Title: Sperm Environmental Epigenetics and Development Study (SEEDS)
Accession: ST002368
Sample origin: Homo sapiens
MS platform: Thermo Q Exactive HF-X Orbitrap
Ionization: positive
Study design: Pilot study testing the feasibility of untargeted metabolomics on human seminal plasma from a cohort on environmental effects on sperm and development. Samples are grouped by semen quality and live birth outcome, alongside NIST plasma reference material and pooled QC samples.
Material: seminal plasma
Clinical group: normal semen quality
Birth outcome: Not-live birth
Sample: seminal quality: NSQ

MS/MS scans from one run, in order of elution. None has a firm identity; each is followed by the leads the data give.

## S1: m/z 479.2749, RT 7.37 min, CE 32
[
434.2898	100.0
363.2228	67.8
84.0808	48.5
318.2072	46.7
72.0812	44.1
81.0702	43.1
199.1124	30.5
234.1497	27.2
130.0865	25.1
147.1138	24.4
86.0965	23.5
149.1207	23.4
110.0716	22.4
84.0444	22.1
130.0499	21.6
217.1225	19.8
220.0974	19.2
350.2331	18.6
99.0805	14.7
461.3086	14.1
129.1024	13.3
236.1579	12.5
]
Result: Ion formula probably C25H39N2O7+. A better scan would help confirm this. Estimated probability 0.79. The spectrum may be mixed.
Peak assignments: 72.0812 C4H10N+; 81.0702 C6H9+; 84.0444 C4H6NO+; 84.0808 C5H10N+; 86.0965 C5H12N+; 99.0805 C6H11O+; 129.1024 C6H13N2O+; 130.0499 C5H8NO3+; 130.0865 C6H12NO2+; 147.1138 C6H15N2O2+; 149.1207 C10H15N+•; 199.1124 C14H15O+; 217.1225 C14H17O2+; 220.0974 C12H14NO3+; 234.1497 C14H20NO2+; 318.2072 C19H28NO3+; 350.2331 C20H32NO4+

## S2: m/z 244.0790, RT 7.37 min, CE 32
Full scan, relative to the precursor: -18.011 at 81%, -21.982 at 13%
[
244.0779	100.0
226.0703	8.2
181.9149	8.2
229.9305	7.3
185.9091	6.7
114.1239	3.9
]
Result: Ion formula probably C8H15NNaO6+. A better scan would help confirm this.

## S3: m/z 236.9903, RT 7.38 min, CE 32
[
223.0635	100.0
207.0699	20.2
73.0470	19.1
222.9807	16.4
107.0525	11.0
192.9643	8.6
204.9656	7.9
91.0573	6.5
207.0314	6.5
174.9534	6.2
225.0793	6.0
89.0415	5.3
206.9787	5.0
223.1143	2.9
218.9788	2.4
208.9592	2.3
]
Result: Reads as siloxane background ion. Estimated probability 0.95. The spectrum may be mixed.

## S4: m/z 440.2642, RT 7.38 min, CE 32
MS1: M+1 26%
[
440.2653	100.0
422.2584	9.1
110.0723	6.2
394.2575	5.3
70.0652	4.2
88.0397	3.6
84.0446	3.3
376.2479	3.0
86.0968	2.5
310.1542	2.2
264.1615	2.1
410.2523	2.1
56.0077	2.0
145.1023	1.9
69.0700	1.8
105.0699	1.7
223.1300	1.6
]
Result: Ion formula probably C23H38NO7+. Estimated probability 0.68.
Peak assignments: 69.0700 C5H9+; 70.0652 C4H8N+; 84.0446 C4H6NO+; 86.0968 C5H12N+; 88.0397 C3H6NO2+; 105.0699 C8H9+; 376.2479 C22H34NO4+ loss of CH2O2 + H2O; 440.2653 C23H38NO7+ precursor
Ranked candidates for C23H37NO7 [M+H]+: 0.24 CCN1CC2(COC)CCC(O)C34C2CC(O)(C13)C1(O)CC(OC)C2CC4C1(O)C2O; 0.11 CCN1CC2(COC)CCC(O)C34C5CC6C(OC)CC(O)(C5C6O)C(O)(C(O)C23)C14; 0.08 CCN1CC2(COC)CCC(OC)C34C2CC(O)(C13)C1(O)CC(O)C2CC4C1(O)C2O; 0.57 none of these

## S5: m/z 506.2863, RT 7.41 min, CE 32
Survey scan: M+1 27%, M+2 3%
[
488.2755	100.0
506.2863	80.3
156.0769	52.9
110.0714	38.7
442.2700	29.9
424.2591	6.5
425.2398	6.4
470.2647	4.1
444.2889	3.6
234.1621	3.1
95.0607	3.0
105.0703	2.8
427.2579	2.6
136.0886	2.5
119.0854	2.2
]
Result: Likely formula C26H39N3O7 ([M+H]+, ion C26H40N3O7+). Estimated probability 0.80.
Peak assignments: 110.0714 C5H8N3+; 156.0769 C6H10N3O2+; 424.2591 C25H34N3O3+ loss of CH6O4; 442.2700 C25H36N3O4+ loss of CH2O2 + H2O; 470.2647 C26H36N3O5+ loss of 2 H2O; 488.2755 C26H38N3O6+ loss of H2O; 506.2863 C26H40N3O7+ precursor

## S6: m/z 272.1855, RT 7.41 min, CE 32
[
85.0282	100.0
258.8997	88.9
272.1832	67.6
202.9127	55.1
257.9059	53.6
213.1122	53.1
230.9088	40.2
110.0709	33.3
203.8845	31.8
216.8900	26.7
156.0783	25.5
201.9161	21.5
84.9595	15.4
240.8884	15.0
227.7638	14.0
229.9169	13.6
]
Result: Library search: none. No confident formula. Precursor loses C3H9N to 213.1122. Low-mass fragments fit 110.0709 C5H8N3+, 85.0282 C4H5O2+. Often a marker: 110.0709 (histidine immonium); isomers are possible. The spectrum may be mixed.

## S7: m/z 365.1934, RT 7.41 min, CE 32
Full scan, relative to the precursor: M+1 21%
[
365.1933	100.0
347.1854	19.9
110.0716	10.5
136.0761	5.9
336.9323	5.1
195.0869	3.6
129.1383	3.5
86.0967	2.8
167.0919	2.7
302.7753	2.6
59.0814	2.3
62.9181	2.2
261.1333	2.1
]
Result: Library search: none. No confident formula. Low-mass fragments fit 136.0761 C8H10NO+, 129.1383 C7H17N2+, 110.0716 C5H8N3+, 86.0967 C5H12N+. Often a marker: 136.0761 (tyrosine immonium), 110.0716 (histidine immonium); isomers are possible.

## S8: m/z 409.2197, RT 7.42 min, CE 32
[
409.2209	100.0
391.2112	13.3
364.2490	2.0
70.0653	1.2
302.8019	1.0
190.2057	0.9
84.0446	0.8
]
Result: Composition C20H34NaO7+; not identified further. A better scan would help confirm this. The spectrum may be mixed.

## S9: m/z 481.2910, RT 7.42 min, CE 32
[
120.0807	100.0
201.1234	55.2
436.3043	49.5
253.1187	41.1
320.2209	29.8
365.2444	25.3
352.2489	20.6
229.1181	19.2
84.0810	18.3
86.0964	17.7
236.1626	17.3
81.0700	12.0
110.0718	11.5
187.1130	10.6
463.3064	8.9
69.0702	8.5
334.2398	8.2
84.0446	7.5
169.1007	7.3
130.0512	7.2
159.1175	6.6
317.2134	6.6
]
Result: Ion formula probably C25H41N2O7+. A better scan would help confirm this. Estimated probability 0.88. The spectrum may be mixed.
Peak assignments: 69.0702 C5H9+; 81.0700 C6H9+; 84.0446 C4H6NO+; 84.0810 C5H10N+; 86.0964 C5H12N+; 120.0807 C8H10N+; 159.1175 C12H15+; 169.1007 C13H13+; 201.1234 C9H17N2O3+; 229.1181 C10H17N2O4+; 253.1187 C12H17N2O4+; 352.2489 C20H34NO4+; 365.2444 C20H33N2O4+

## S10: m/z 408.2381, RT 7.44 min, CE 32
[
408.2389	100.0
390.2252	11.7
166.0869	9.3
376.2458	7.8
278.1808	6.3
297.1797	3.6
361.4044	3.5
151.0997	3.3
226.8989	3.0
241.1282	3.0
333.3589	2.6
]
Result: Composition C22H34NO6+; not identified further. A better scan would help confirm this.

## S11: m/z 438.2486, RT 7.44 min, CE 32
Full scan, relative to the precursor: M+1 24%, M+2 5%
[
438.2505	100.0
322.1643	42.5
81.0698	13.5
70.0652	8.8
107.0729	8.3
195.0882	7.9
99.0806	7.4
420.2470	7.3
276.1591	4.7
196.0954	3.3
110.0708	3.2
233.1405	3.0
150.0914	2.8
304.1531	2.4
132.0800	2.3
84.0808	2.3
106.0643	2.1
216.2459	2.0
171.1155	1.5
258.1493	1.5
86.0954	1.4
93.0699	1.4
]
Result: Ion formula probably C23H36NO7+. Estimated probability 0.51.
Peak assignments: 70.0652 C4H8N+; 81.0698 C6H9+; 84.0808 C5H10N+; 99.0806 C6H11O+; 106.0643 C7H8N+; 107.0729 C7H9N+•; 132.0800 C9H10N+; 150.0914 C9H12NO+; 195.0882 C10H13NO3+•; 276.1591 C16H22NO3+; 322.1643 C17H24NO5+; 438.2505 C23H36NO7+ precursor

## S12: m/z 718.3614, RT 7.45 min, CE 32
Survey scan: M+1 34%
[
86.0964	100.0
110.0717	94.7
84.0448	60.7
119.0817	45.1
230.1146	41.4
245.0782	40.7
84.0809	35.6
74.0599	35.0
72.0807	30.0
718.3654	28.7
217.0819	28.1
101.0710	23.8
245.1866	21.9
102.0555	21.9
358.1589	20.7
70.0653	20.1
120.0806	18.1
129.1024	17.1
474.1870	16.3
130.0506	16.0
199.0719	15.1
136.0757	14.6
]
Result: Likely formula C30H51N7O13 ([M+H]+, ion C30H52N7O13+). Likely class: Carboxylic acids and derivatives. A better scan would help confirm this. Estimated probability 0.91.
Peak assignments: 70.0653 C4H8N+; 72.0807 C4H10N+; 74.0599 C3H8NO+; 84.0448 C4H6NO+; 84.0809 C5H10N+; 86.0964 C5H12N+; 101.0710 C4H9N2O+; 102.0555 C4H8NO2+; 110.0717 C5H8N3+; 119.0817 C4H11N2O2+; 120.0806 C8H10N+; 129.1024 C6H13N2O+; 130.0506 C5H8NO3+; 136.0757 C8H10NO+; 217.0819 C8H13N2O5+; 245.0782 C10H9N6O2+; 245.1866 C12H25N2O3+; 718.3654 C30H52N7O13+ precursor

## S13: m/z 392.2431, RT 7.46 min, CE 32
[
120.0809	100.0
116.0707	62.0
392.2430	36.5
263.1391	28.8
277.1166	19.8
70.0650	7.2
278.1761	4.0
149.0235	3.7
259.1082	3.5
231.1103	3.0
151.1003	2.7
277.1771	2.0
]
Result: Ion formula probably C22H34NO5+. Estimated probability 0.51. The spectrum may be mixed.
Peak assignments: 70.0650 C4H8N+; 116.0707 C5H10NO2+; 120.0809 C8H10N+; 278.1761 C16H24NO3+; 392.2430 C22H34NO5+ precursor

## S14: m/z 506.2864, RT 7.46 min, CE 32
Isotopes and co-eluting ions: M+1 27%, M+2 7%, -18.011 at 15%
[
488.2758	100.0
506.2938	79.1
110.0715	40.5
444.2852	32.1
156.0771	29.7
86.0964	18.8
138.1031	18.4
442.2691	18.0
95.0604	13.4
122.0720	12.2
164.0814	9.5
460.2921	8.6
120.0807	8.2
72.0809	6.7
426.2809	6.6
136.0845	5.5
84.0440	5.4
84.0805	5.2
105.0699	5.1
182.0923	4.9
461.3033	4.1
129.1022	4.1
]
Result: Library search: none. Candidate ion formulas, none certain: C26H40N3O7+ 0.85. The first would be C26H39N3O7 as [M+H]+. If C26H40N3O7+: main product ions: 488.2758 C26H38N3O6+, 444.2852 C25H38N3O4+, 442.2691 C25H36N3O4+, 182.0923 C8H12N3O2+, 164.0814 C8H10N3O+, 156.0771 C6H10N3O2+, 138.1031 C7H12N3+, 129.1022 C6H13N2O+, 122.0720 C6H8N3+, 120.0807 C8H10N+, 110.0715 C5H8N3+, 105.0699 C8H9+, 95.0604 C5H7N2+, 86.0964 C5H12N+, 84.0805 C5H10N+, 84.0440 C4H6NO+, 72.0809 C4H10N+. Precursor loses H2O to 488.2758.

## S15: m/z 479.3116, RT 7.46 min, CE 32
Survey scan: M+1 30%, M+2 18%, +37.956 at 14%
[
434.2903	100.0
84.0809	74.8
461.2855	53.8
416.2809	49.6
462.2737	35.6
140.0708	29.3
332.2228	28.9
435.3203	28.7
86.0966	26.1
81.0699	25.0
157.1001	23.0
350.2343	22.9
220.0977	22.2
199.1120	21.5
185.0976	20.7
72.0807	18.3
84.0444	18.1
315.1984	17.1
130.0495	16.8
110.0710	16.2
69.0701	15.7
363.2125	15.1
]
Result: Composition C26H43N2O6+; not identified further. A better scan would help confirm this. Estimated probability 0.91.
Peak assignments: 69.0701 C5H9+; 72.0807 C4H10N+; 81.0699 C6H9+; 84.0444 C4H6NO+; 84.0809 C5H10N+; 86.0966 C5H12N+; 130.0495 C5H8NO3+; 140.0708 C7H10NO2+; 199.1120 C14H15O+; 220.0977 C12H14NO3+; 315.1984 C23H25N+•; 332.2228 C20H30NO3+; 350.2343 C23H30N2O+•; 416.2809 C25H38NO4+ loss of CH5NO2; 434.2903 C25H40NO5+ loss of CH3NO

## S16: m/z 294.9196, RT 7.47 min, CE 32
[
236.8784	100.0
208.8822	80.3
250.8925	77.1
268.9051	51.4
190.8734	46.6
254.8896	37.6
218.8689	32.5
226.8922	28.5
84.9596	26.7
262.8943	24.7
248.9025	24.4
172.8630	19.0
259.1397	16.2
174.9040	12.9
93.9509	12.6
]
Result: Reads as inorganic or metal-containing ion. Estimated probability 0.80.

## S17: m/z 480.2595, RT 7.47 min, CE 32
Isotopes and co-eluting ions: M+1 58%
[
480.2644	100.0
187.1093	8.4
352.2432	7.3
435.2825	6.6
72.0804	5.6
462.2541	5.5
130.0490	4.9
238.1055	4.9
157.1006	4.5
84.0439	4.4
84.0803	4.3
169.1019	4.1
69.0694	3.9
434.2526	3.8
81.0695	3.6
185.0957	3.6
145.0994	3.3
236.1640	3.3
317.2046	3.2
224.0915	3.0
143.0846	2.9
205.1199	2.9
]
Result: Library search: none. No confident formula. Low-mass fragments fit 169.1019 C13H13+, 84.0803 C5H10N+, 84.0439 C4H6NO+, 81.0695 C6H9+, 72.0804 C4H10N+, 69.0694 C5H9+. Often a marker: 84.0803 (lysine or pipecolate immonium), 84.0439 (glutamate or glutamine fragment); isomers are possible.

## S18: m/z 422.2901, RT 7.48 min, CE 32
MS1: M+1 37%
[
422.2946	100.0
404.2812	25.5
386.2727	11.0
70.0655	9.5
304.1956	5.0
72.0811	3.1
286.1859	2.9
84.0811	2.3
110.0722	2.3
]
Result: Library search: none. No confident formula. Low-mass fragments fit 84.0811 C5H10N+, 72.0811 C4H10N+, 70.0655 C4H8N+. Often a marker: 70.0655 (proline immonium); isomers are possible.

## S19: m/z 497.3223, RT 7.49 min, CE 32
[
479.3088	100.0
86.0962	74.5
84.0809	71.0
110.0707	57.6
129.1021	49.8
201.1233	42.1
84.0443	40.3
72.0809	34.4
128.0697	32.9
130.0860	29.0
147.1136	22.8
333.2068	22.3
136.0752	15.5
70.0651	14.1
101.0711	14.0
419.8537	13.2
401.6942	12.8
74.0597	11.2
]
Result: Ion formula probably C26H45N2O7+. A better scan would help confirm this. Estimated probability 0.81. The spectrum may be mixed.
Peak assignments: 70.0651 C4H8N+; 72.0809 C4H10N+; 74.0597 C3H8NO+; 84.0443 C4H6NO+; 84.0809 C5H10N+; 86.0962 C5H12N+; 101.0711 C4H9N2O+; 129.1021 C6H13N2O+; 130.0860 C6H12NO2+; 136.0752 C8H10NO+; 147.1136 C6H15N2O2+; 201.1233 C9H17N2O3+; 333.2068 C20H29O4+

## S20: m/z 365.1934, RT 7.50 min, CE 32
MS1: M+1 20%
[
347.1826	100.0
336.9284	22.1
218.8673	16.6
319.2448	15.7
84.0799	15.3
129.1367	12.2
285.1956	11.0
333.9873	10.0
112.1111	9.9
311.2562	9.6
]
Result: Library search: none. No confident formula. Precursor loses H2O to 347.1826.

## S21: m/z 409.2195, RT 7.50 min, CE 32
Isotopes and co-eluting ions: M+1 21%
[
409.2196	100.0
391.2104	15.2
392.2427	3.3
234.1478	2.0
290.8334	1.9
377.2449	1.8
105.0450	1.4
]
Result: Likely formula C20H34O7 ([M+Na]+, ion C20H34NaO7+). A better scan would help confirm this. Estimated probability 0.89.
Peak assignments: 391.2104 C20H32NaO6+ loss of H2O; 409.2196 C20H34NaO7+ precursor
Ranked candidates for C20H34O7 [M+Na]+: 0.10 Rhodojaponin VI, CC1(O)CC23CC(O)C4(O)C(C(O)C(O)C4(C)C)C(C)(O)C2CCC1C3O; 0.09 CC(O)CCCC(O)C=CC1C(O)CC(O)C1CC(=O)CCCCC(=O)O; 0.04 Kalmitoxin I, CC1(O)CC23C(O)C1CCC2C(C)(O)C1CC(O)C(C)(C)C1(O)C(O)C3O; 0.77 none of these

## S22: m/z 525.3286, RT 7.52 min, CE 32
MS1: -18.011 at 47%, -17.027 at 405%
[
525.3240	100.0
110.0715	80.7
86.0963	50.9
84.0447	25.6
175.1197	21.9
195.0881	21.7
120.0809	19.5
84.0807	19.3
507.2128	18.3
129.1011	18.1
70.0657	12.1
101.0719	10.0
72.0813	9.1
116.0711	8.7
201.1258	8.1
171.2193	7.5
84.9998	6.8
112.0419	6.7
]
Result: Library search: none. Candidate ion formulas, none certain: C26H45N4O7+ 0.20. Low-mass fragments fit 120.0809 C8H10N+, 116.0711 C5H10NO2+, 110.0715 C5H8N3+, 86.0963 C5H12N+, 84.0807 C5H10N+, 84.0447 C4H6NO+, 72.0813 C4H10N+, 70.0657 C4H8N+. Often a marker: 120.0809 (phenylalanine immonium), 110.0715 (histidine immonium), 86.0963 (leucine or isoleucine immonium); isomers are possible.
